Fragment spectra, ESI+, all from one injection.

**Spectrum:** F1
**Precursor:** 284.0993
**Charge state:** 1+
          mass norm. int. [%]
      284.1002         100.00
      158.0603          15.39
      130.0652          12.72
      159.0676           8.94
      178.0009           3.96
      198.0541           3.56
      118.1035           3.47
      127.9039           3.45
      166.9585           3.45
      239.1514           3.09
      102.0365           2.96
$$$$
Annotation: Likely formula C13H15N3O3 ([M+Na]+, ion C13H15N3NaO3+). This ion alone may not settle the call. Confidence 0.71. Eluted at 141 s.
Assigned peaks: 130.0652 C9H8N+; 158.0603 C10H8NO+; 159.0676 C10H9NO+•; 198.0541 C12H8NO2+; 284.1002 C13H15N3NaO3+ (precursor)

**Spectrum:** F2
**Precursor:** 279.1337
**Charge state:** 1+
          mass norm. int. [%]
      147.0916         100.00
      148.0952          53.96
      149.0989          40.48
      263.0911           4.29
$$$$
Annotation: Tentatively alpha-ribazole, Cc1cc2ncn(C3OC(CO)C(O)C3O)c2cc1C (C14H18N2O4, [M+H]+). Class: Nucleoside and nucleotide analogues. Confidence 0.53. Eluted at 144 s.
Chance of each structure for C14H18N2O4 [M+H]+: alpha-ribazole, Cc1cc2ncn(C3OC(CO)C(O)C3O)c2cc1C 0.53; something else 0.47
Assigned peaks: 147.0916 C9H11N2+

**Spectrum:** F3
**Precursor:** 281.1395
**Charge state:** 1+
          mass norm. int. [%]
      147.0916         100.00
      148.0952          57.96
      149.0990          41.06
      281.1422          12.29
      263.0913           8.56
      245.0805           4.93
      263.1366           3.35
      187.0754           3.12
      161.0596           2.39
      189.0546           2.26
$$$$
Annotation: Ion formula probably C15H21O5+. This spectrum alone may not be enough to confirm it. Much of the strong signal is not assigned to this ion. Eluted at 150 s.

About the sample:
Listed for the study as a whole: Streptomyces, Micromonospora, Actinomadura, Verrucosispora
MS platform: Q Exactive
Preparation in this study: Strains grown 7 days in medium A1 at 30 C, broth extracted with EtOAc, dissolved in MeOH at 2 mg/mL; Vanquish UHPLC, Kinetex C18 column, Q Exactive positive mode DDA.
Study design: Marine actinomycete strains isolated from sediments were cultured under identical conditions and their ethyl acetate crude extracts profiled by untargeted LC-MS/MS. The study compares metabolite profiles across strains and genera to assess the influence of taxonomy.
Material: bacterial culture crude extract
Method: Q Exactive, C18, positive mode
Medium: medium A1
Strain: PTE-020
Time: 7 days
Extract: ethyl acetate
Title: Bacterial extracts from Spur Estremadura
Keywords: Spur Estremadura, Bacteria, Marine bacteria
